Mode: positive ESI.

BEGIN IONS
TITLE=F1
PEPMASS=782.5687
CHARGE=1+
57.0703 105 C4H9+
67.0544 57 C5H7+
69.0702 63 C5H9+
71.0858 64 C5H11+
73.8778 43
81.0701 71 C6H9+
81.9748 48
83.0855 50 C6H11+
86.0965 390 C5H12N+
90.8736 49
90.9766 439
95.0857 74 C7H11+
107.0853 55 C8H11+
146.9819 999 C2H5NaO4P+
147.9857 60
158.9638 335
164.9204 61
184.0737 202
213.1506 51
226.9512 446
238.9073 83
306.8944 135
527.3260 58
605.8943 54
646.3074 58
767.9597 67
END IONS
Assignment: A weak lead: PC 34:1, C42H82NO8P, [M+Na]+. Eluted at 8.3 min.

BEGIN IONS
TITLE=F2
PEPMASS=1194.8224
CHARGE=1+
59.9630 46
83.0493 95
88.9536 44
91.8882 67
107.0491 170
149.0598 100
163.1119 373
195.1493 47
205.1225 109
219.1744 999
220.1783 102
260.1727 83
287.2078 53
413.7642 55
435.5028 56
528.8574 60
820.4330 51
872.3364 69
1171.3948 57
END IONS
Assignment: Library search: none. Formula: undetermined. Small ions: 163.1119 C11H15O+, 107.0491 C7H7O+, 83.0493 C5H7O+. Eluted at 8.2 min.

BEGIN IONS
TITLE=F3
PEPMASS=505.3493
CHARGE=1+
50.9226 52
70.0425 62
81.0700 132 C6H9+
89.1085 80
179.8207 72
245.1512 279 C14H22NaO2+
283.1880 999 C14H28NaO4+
284.1914 201
446.4028 77
487.1508 82
501.2658 82
505.3487 104 C28H50NaO6+ (precursor)
END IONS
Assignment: C28H50NaO6+; most likely C28H50O6 as [M+Na]+. No structure assigned. This ion alone may not settle the call. Eluted at 6.0 min.

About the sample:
Organism: Homo sapiens
Mass spectrometer: Q Exactive
Study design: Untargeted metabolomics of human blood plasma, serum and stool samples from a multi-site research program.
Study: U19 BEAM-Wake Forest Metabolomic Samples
